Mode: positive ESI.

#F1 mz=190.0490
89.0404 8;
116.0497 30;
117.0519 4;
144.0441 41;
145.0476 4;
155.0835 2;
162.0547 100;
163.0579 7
Likely Kynurenic acid, O=C(O)c1cc(=O)c2ccccc2[nH]1 (C10H7NO3, [M+H]+). Class: Quinolines and derivatives. (p = 0.79). It comes off at 1.3 min.
Peak assignments: 162.0547 = C9H8NO2+ (CO lost) | 144.0441 = C9H6NO+ (CH2O2 lost) | 116.0497 = C8H6N+ (C2H2O3 lost) | 89.0404 = C7H5+ (C3H3NO3 lost)
Chance of each structure for C10H7NO3 [M+H]+: Kynurenic acid, O=C(O)c1cc(=O)c2ccccc2[nH]1 0.79 | 8-hydroxy-2-quinolinecarboxylic acid, O=C(O)c1ccc2cccc(O)c2n1 0.05 | something else 0.16

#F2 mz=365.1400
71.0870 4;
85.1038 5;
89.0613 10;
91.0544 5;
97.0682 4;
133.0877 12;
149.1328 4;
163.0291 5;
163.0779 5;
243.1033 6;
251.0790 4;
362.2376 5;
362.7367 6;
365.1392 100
[M+Na]+ of C20H22O5; a weak lead is Di(propylene glycol) dibenzoate, CC(COCC(C)OC(=O)c1ccccc1)OC(=O)c1ccccc1 or something close to it. Another ion of the same compound would help confirm this. (p = 0.57). It comes off at 7.1 min.
Peak assignments: 365.1392 = C20H22NaO5+ (precursor) | 243.1033 = C15H15O3+ (C5H7NaO2 lost) | 149.1328 = C11H17+ | 91.0544 = C7H7+ | 71.0870 = C5H11+

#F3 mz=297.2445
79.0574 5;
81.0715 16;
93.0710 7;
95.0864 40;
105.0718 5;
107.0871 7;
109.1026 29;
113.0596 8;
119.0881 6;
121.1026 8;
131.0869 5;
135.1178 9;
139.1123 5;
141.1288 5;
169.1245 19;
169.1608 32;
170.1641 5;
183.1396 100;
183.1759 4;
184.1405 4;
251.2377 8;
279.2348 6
Ion formula probably C18H33O3+. (p = 0.90). It comes off at 7.0 min.
Peak assignments: 279.2348 = C18H31O2+ (H2O lost) | 251.2377 = C17H31O+ (CH2O2 lost) | 183.1759 = C12H23O+ (C6H10O2 lost) | 183.1396 = C11H19O2+ (C7H14O lost) | 169.1608 = C11H21O+ (C7H12O2 lost) | 169.1245 = C10H17O2+ (C8H16O lost) | 141.1288 = C9H17O+ (C9H16O2 lost) | 139.1123 = C9H15O+ (C9H18O2 lost) | 135.1178 = C10H15+ (C8H18O3 lost) | 131.0869 = C10H11+ (C8H22O3 lost) | 121.1026 = C9H13+ (C9H20O3 lost) | 113.0596 = C6H9O2+ (C12H24O lost) | 109.1026 = C8H13+ (C10H20O3 lost) | 107.0871 = C8H11+ (C10H22O3 lost) | 105.0718 = C8H9+ (C10H24O3 lost) | 95.0864 = C7H11+ | 93.0710 = C7H9+ | 81.0715 = C6H9+

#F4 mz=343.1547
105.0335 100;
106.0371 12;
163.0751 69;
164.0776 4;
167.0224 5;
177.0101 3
[M+H]+ of C20H22O5; probably Di(propylene glycol) dibenzoate, CC(COCC(C)OC(=O)c1ccccc1)OC(=O)c1ccccc1 or a near isomer. (p = 0.83). It comes off at 2.1 min.
Peak assignments: 163.0751 = C10H11O2+ (C10H12O3 lost) | 105.0335 = C7H5O+
Chance of each structure for C20H22O5 [M+H]+: Di(propylene glycol) dibenzoate, CC(COCC(C)OC(=O)c1ccccc1)OC(=O)c1ccccc1 0.41 | 2-(2-benzoyloxypropoxy)propyl benzoate, CC(COC(=O)c1ccccc1)OCC(C)OC(=O)c1ccccc1 0.11 | 3-(3-benzoyloxypropoxy)propyl benzoate, O=C(OCCCOCCCOC(=O)c1ccccc1)c1ccccc1 0.10 | 2-(1-benzoyloxypropan-2-yloxy)propyl benzoate, CC(COC(=O)c1ccccc1)OC(C)COC(=O)c1ccccc1 0.09 | something else 0.29

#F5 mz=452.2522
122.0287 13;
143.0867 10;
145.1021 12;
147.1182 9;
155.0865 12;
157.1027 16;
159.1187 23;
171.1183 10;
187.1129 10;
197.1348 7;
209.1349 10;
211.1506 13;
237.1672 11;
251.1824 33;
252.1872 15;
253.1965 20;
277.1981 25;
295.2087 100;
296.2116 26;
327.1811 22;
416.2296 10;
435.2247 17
Likely formula C24H37NO5S ([M+H]+, ion C24H38NO5S+). (p = 0.75). It comes off at 4.5 min.
Peak assignments: 435.2247 = C24H35O5S+ (NH3 lost) | 416.2296 = C24H34NO3S+ (2 H2O lost) | 327.1811 = C21H27OS+ (C3H11NO4 lost) | 187.1129 = C13H15O+ | 171.1183 = C13H15+ | 159.1187 = C12H15+ | 157.1027 = C12H13+ | 155.0865 = C12H11+ | 147.1182 = C11H15+ | 145.1021 = C11H13+ | 143.0867 = C11H11+ | 122.0287 = C3H8NO2S+

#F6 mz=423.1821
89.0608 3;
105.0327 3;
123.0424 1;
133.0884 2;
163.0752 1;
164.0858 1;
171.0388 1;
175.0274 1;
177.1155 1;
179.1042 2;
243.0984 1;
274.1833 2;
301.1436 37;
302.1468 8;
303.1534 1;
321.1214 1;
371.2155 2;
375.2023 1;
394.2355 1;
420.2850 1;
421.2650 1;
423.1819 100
Likely formula C23H28O6 ([M+Na]+, ion C23H28NaO6+). Class: Benzene and substituted derivatives. This scan alone may not settle the call. (p = 0.85). It comes off at 7.1 min.
Peak assignments: 423.1819 = C23H28NaO6+ (precursor) | 179.1042 = C9H16NaO2+
Chance of each structure for C23H28O6 [M+Na]+: 2-[2-(2-benzoyloxypropoxy)propoxy]propyl benzoate, CC(COC(=O)c1ccccc1)OCC(C)OCC(C)OC(=O)c1ccccc1 0.22 | [1-benzoyloxy-2-hydroxy-3-(1-hydroxyethyl)heptyl] benzoate, CCCCC(C(C)O)C(O)C(OC(=O)c1ccccc1)OC(=O)c1ccccc1 0.05 | (1-benzoyloxy-3,5-dihydroxy-4,4-dimethylheptyl) benzoate, CCC(O)C(C)(C)C(O)CC(OC(=O)c1ccccc1)OC(=O)c1ccccc1 0.05 | 3-[3-(3-benzoyloxypropoxy)propoxy]propyl benzoate, O=C(OCCCOCCCOCCCOC(=O)c1ccccc1)c1ccccc1 0.04 | (1-benzoyloxy-4-ethyl-3,5-dihydroxyheptyl) benzoate, CCC(O)C(CC)C(O)CC(OC(=O)c1ccccc1)OC(=O)c1ccccc1 0.04 | something else 0.60

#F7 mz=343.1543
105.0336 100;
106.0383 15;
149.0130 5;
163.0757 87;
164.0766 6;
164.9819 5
[M+H]+ of C20H22O5; probably Di(propylene glycol) dibenzoate, CC(COCC(C)OC(=O)c1ccccc1)OC(=O)c1ccccc1 or a near isomer. Class: Benzene and substituted derivatives. (p = 0.83). It comes off at 1.6 min.
Peak assignments: 163.0757 = C10H11O2+ (C10H12O3 lost) | 105.0336 = C7H5O+
Chance of each structure for C20H22O5 [M+H]+: Di(propylene glycol) dibenzoate, CC(COCC(C)OC(=O)c1ccccc1)OC(=O)c1ccccc1 0.41 | 2-(2-benzoyloxypropoxy)propyl benzoate, CC(COC(=O)c1ccccc1)OCC(C)OC(=O)c1ccccc1 0.11 | 3-(3-benzoyloxypropoxy)propyl benzoate, O=C(OCCCOCCCOC(=O)c1ccccc1)c1ccccc1 0.10 | 2-(1-benzoyloxypropan-2-yloxy)propyl benzoate, CC(COC(=O)c1ccccc1)OC(C)COC(=O)c1ccccc1 0.09 | something else 0.29

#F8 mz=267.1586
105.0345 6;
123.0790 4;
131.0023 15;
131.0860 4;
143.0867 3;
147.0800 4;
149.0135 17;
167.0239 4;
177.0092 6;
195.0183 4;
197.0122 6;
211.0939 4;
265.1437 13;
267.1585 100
The ion is C13H24NaO4+. This scan alone may not settle the call. It comes off at 3.2 min.

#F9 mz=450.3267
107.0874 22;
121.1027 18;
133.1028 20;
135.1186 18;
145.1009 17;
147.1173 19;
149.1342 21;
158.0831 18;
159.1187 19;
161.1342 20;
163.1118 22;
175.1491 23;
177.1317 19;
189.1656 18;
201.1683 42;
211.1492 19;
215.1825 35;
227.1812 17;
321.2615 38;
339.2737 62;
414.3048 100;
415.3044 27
Likely Glycoursodeoxycholic acid, CC(CCC(=O)NCC(=O)O)C1CCC2C3C(O)CC4CC(O)CCC4(C)C3CCC12C (C26H43NO5, [M+H]+). (p = 0.82). It comes off at 5.3 min.
Peak assignments: 414.3048 = C26H40NO3+ (2 H2O lost) | 227.1812 = C17H23+ | 215.1825 = C16H23+ | 211.1492 = C16H19+ | 189.1656 = C14H21+ | 175.1491 = C13H19+ | 163.1118 = C11H15O+ | 161.1342 = C12H17+ | 159.1187 = C12H15+ | 158.0831 = C7H12NO3+ (piece *C(C)CCC(=O)NCC(=O)O) | 149.1342 = C11H17+ | 147.1173 = C11H15+ | 145.1009 = C11H13+ | 135.1186 = C10H15+ | 133.1028 = C10H13+ | 121.1027 = C9H13+ | 107.0874 = C8H11+
Chance of each structure for C26H43NO5 [M+H]+: Glycoursodeoxycholic acid, CC(CCC(=O)NCC(=O)O)C1CCC2C3C(O)CC4CC(O)CCC4(C)C3CCC12C 0.82 | glycodeoxycholic acid, CC(CCC(=O)NCC(=O)O)C1CCC2C3CCC4CC(O)CCC4(C)C3CC(O)C12C 0.03 | something else 0.15

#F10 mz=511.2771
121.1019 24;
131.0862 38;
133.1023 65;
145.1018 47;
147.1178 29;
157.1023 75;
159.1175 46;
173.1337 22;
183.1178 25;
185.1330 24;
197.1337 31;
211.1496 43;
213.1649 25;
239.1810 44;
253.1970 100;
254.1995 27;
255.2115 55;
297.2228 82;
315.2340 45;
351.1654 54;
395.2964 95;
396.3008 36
Ion formula probably C27H43O7S+. This scan alone may not settle the call. (p = 0.69). It comes off at 4.5 min.
Peak assignments: 395.2964 = C24H43O2S+ (C3O5 lost) | 351.1654 = C19H27O4S+ (C8H16O3 lost) | 255.2115 = C19H27+ | 213.1649 = C16H21+ | 197.1337 = C15H17+ | 185.1330 = C14H17+ | 183.1178 = C14H15+ | 173.1337 = C13H17+ | 159.1175 = C12H15+ | 157.1023 = C12H13+ | 147.1178 = C11H15+ | 145.1018 = C11H13+ | 133.1023 = C10H13+ | 131.0862 = C10H11+ | 121.1019 = C9H13+

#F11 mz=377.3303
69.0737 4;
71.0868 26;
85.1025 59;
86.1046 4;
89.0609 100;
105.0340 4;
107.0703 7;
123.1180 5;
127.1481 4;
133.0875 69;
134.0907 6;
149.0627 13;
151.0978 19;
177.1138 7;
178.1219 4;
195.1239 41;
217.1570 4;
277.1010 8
Ion formula probably C21H45O5+. This scan alone may not settle the call. (p = 0.74). It comes off at 7.3 min.
Peak assignments: 195.1239 = C8H19O5+ (C13H26 lost) | 151.0978 = C6H15O4+ | 127.1481 = C9H19+ | 123.1180 = C9H15+ | 107.0703 = C4H11O3+ | 85.1025 = C6H13+ | 71.0868 = C5H11+
Chance of each structure for C21H44O5 [M+H]+: 2-[2-[2-(2-tridecoxyethoxy)ethoxy]ethoxy]ethanol, CCCCCCCCCCCCCOCCOCCOCCOCCO 0.28 | something else 0.72

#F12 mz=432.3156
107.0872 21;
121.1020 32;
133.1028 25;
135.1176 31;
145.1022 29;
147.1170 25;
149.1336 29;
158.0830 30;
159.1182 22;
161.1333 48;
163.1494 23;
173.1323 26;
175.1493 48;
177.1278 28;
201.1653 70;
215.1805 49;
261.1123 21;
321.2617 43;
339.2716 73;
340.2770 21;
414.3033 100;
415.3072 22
[M+H-H2O]+ of C26H43NO5; a weak lead is glycodeoxycholic acid, CC(CCC(=O)NCC(=O)O)C1CCC2C3CCC4CC(O)CCC4(C)C3CC(O)C12C or something close to it. This scan alone may not settle the call. (p = 0.54). It comes off at 4.7 min.
Peak assignments: 414.3033 = C26H40NO3+ (H2O lost) | 339.2716 = C24H35O+ (C2H7NO3 lost) | 321.2617 = C24H33+ (C2H9NO4 lost) | 261.1123 = C15H17O4+ (C11H25N lost) | 215.1805 = C16H23+ | 201.1653 = C15H21+ | 177.1278 = C12H17O+ | 175.1493 = C13H19+ | 173.1323 = C13H17+ | 163.1494 = C12H19+ | 161.1333 = C12H17+ | 159.1182 = C12H15+ | 158.0830 = C7H12NO3+ | 149.1336 = C11H17+ | 147.1170 = C11H15+ | 145.1022 = C11H13+ | 135.1176 = C10H15+ | 133.1028 = C10H13+ | 121.1020 = C9H13+ | 107.0872 = C8H11+
Chance of each structure for C26H43NO5 [M+H-H2O]+: glycodeoxycholic acid, CC(CCC(=O)NCC(=O)O)C1CCC2C3CCC4CC(O)CCC4(C)C3CC(O)C12C 0.35 | something else 0.65

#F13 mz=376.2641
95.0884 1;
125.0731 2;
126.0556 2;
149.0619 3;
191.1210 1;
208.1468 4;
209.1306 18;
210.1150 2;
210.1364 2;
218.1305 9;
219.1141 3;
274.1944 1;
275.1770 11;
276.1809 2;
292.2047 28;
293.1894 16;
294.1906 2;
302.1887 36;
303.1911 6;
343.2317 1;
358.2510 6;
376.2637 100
Likely CC(C)(C)C(=O)Nc1cc(NC(=O)C(C)(C)C)cc(NC(=O)C(C)(C)C)c1 (C21H33N3O3, [M+H]+). Class: Benzene and substituted derivatives. (p = 0.70). It comes off at 5.5 min.
Peak assignments: 376.2637 = C21H34N3O3+ (precursor) | 358.2510 = C21H32N3O2+ (H2O lost) | 302.1887 = C17H24N3O2+ (C4H10O lost) | 275.1770 = C16H23N2O2+ (piece *c1cc(NC(=O)C(C)(C)C)cc(NC(=O)C(C)(C)C)c1) | 219.1141 = C12H15N2O2+ (C9H19NO lost) | 218.1305 = C12H16N3O+ (C9H18O2 lost) | 210.1150 = C11H16NO3+ (C10H18N2 lost) | 209.1306 = C11H17N2O2+ (C10H17NO lost) | 149.0619 = C9H9O2+ | 126.0556 = C6H8NO2+ | 125.0731 = C6H9N2O+
Chance of each structure for C21H33N3O3 [M+H]+: CC(C)(C)C(=O)Nc1cc(NC(=O)C(C)(C)C)cc(NC(=O)C(C)(C)C)c1 0.70 | something else 0.30

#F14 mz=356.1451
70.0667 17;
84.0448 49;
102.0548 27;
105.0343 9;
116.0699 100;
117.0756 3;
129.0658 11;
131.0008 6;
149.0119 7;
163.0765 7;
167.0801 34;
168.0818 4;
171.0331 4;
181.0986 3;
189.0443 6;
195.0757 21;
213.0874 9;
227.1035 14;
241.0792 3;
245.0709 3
Likely formula C15H21N3O7 ([M+H]+, ion C15H22N3O7+). (p = 0.71). It comes off at 0.8 min.
Peak assignments: 227.1035 = C10H15N2O4+ (C5H7NO3 lost) | 213.0874 = C9H13N2O4+ (C6H9NO3 lost) | 195.0757 = C9H11N2O3+ (C6H11NO4 lost) | 163.0765 = C10H11O2+ (C5H11N3O5 lost) | 129.0658 = C5H9N2O2+ | 116.0699 = C5H10NO2+ | 105.0343 = C7H5O+ | 102.0548 = C4H8NO2+ | 84.0448 = C4H6NO+ | 70.0667 = C4H8N+
Chance of each structure: Glu-Glu-Pro, NC(CCC(=O)O)C(=O)NC(CCC(=O)O)C(=O)N1CCCC1C(=O)O as [M+H-H2O]+ 0.18 | O=C(O)CCC(NC(=O)C1CCC(=O)N1)C(=O)N1CCCC1C(=O)O as [M+H]+ (in silico) 0.13 | something else 0.69

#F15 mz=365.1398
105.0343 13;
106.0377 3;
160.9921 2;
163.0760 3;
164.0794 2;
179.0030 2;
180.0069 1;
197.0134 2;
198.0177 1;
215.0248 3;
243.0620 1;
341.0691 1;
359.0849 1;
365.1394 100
Tentatively Di(propylene glycol) dibenzoate, CC(COCC(C)OC(=O)c1ccccc1)OC(=O)c1ccccc1 (C20H22O5, [M+Na]+). Class: Benzene and substituted derivatives. This scan alone may not settle the call. (p = 0.51). It comes off at 6.5 min.
Peak assignments: 365.1394 = C20H22NaO5+ (precursor) | 243.0620 = C12H12NaO4+ (C8H10O lost) | 163.0760 = C10H11O2+ | 105.0343 = C7H5O+
Chance of each structure for C20H22O5 [M+Na]+: Di(propylene glycol) dibenzoate, CC(COCC(C)OC(=O)c1ccccc1)OC(=O)c1ccccc1 0.51 | 2-(2-benzoyloxypropoxy)propyl benzoate, CC(COC(=O)c1ccccc1)OCC(C)OC(=O)c1ccccc1 0.13 | 2-(1-benzoyloxypropan-2-yloxy)propyl benzoate, CC(COC(=O)c1ccccc1)OC(C)COC(=O)c1ccccc1 0.06 | something else 0.30

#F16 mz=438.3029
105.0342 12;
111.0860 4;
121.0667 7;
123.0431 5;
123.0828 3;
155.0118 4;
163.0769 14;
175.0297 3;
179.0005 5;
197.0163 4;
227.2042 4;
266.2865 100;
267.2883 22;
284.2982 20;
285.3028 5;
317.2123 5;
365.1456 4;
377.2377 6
Likely formula C21H44NO6P ([M+H]+, ion C21H45NO6P+). Class: Glycerophospholipids. This scan alone may not settle the call. (p = 0.89). It comes off at 6.6 min.
Peak assignments: 284.2982 = C18H38NO+ (C3H7O5P lost) | 266.2865 = C18H36N+ (C3H9O6P lost) | 163.0769 = C10H11O2+ | 123.0431 = C7H7O2+ | 121.0667 = C8H9O+ | 105.0342 = C7H5O+

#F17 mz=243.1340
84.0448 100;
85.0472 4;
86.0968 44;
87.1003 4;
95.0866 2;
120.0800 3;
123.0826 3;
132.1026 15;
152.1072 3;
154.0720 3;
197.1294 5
Likely formula C11H18N2O4 ([M+H]+, ion C11H19N2O4+). Class: Carboxylic acids and derivatives. (p = 0.83). It comes off at 2.6 min.
Peak assignments: 197.1294 = C10H17N2O2+ (CH2O2 lost) | 132.1026 = C6H14NO2+ (C5H5NO2 lost) | 86.0968 = C5H12N+ (C6H7NO4 lost) | 84.0448 = C4H6NO+ (C7H13NO3 lost)
Chance of each structure for C11H18N2O4 [M+H]+: Pyroglutamylleucine, CC(C)CC(NC(=O)C1CCC(=O)N1)C(=O)O 0.26 | something else 0.74

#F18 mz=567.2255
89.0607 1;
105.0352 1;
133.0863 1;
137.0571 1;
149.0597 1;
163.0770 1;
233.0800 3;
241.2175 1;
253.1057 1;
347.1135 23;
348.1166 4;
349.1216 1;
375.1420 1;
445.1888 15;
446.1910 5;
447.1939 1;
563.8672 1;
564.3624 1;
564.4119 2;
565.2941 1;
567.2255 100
Likely formula C29H36O10 ([M+Na]+, ion C29H36NaO10+). This scan alone may not settle the call. (p = 0.73). It comes off at 7.0 min.
Peak assignments: 567.2255 = C29H36NaO10+ (precursor) | 163.0770 = C10H11O2+

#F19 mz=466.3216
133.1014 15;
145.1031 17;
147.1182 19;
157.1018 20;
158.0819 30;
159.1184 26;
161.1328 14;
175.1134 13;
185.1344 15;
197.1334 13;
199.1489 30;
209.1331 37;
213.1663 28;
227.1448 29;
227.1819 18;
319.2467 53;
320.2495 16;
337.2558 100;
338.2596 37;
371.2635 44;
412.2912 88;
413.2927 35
Likely glycocholic acid, CC(CCC(=O)NCC(=O)O)C1CCC2C3C(O)CC4CC(O)CCC4(C)C3CC(O)C12C (C26H43NO6, [M+H]+). This scan alone may not settle the call. (p = 0.83). It comes off at 4.8 min.
Peak assignments: 319.2467 = C17H35O5+ (C9H9NO lost) | 227.1819 = C17H23+ | 227.1448 = C16H19O+ | 213.1663 = C16H21+ | 209.1331 = C16H17+ | 199.1489 = C15H19+ | 197.1334 = C15H17+ | 185.1344 = C14H17+ | 175.1134 = C12H15O+ | 161.1328 = C12H17+ | 159.1184 = C12H15+ | 158.0819 = C7H12NO3+ (piece *C(C)CCC(=O)NCC(=O)O) | 157.1018 = C12H13+ | 147.1182 = C11H15+ | 145.1031 = C11H13+ | 133.1014 = C10H13+
Chance of each structure for C26H43NO6 [M+H]+: glycocholic acid, CC(CCC(=O)NCC(=O)O)C1CCC2C3C(O)CC4CC(O)CCC4(C)C3CC(O)C12C 0.83 | something else 0.17

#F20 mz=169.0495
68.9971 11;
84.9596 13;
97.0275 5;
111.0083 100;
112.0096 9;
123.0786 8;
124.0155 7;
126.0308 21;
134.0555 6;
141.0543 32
Tentatively 2,6-Dimethoxyquinone, COC1=CC(=O)C=C(OC)C1=O (C8H8O4, [M+H]+). (p = 0.60). It comes off at 1.8 min.
Peak assignments: 141.0543 = C7H9O3+ (CO lost) | 111.0083 = C5H3O3+ (C3H6O lost) | 97.0275 = C5H5O2+ (C3H4O2 lost) | 68.9971 = C3HO2+ (C5H8O2 lost)
Chance of each structure for C8H8O4 [M+H]+: 2,6-Dimethoxyquinone, COC1=CC(=O)C=C(OC)C1=O 0.60 | 2,5-Dimethoxy-1,4-benzoquinone, COC1=CC(=O)C(OC)=CC1=O 0.14 | 4,5-dimethoxycyclohexa-3,5-diene-1,2-dione, COC1=CC(=O)C(=O)C=C1OC 0.05 | 3,5-dimethoxycyclohexa-3,5-diene-1,2-dione, COC1=CC(=O)C(=O)C(OC)=C1 0.04 | something else 0.17

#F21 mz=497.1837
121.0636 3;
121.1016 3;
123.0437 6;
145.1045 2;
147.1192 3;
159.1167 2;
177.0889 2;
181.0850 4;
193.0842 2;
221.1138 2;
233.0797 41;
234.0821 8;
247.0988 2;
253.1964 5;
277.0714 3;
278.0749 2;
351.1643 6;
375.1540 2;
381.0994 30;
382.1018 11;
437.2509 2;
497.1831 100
Likely formula C25H30O9 ([M+Na]+, ion C25H30NaO9+). Class: Benzene and substituted derivatives. This scan alone may not settle the call. (p = 0.83). It comes off at 5.7 min.
Peak assignments: 497.1831 = C25H30NaO9+ (precursor) | 381.0994 = C19H18NaO7+ (C6H12O2 lost) | 375.1540 = C22H24NaO4+ (C3H6O5 lost) | 247.0988 = C14H15O4+ | 221.1138 = C11H18NaO3+ | 177.0889 = C9H14NaO2+ | 121.1016 = C9H13+

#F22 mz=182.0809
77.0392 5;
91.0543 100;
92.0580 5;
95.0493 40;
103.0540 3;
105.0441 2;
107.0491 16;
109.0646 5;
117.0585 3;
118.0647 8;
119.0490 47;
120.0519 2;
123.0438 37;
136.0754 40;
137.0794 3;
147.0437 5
Likely Tyrosine, NC(Cc1ccc(O)cc1)C(=O)O (C9H11NO3, [M+H]+). Class: Carboxylic acids and derivatives. (p = 0.90). It comes off at 0.3 min.
Peak assignments: 147.0437 = C9H7O2+ (H2O + NH3 lost) | 136.0754 = C8H10NO+ tyrosine immonium | 123.0438 = C7H7O2+ (C2H5NO lost) | 119.0490 = C8H7O+ (CH5NO2 lost) | 118.0647 = C8H8N+ (CH2O2 + H2O lost) | 109.0646 = C7H9O+ (piece *Cc1ccc(O)cc1) | 107.0491 = C7H7O+ hydroxybenzyl | 95.0493 = C6H7O+ (piece *c1ccc(O)cc1) | 91.0543 = C7H7+ benzyl/tropylium | 77.0392 = C6H5+ phenyl
Chance of each structure for C9H11NO3 [M+H]+: Tyrosine, NC(Cc1ccc(O)cc1)C(=O)O 0.90 | something else 0.10

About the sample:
Source: Homo sapiens
Mass spectrometer: maXis
Clinical group: preterm infant
Material: infant stool
Method: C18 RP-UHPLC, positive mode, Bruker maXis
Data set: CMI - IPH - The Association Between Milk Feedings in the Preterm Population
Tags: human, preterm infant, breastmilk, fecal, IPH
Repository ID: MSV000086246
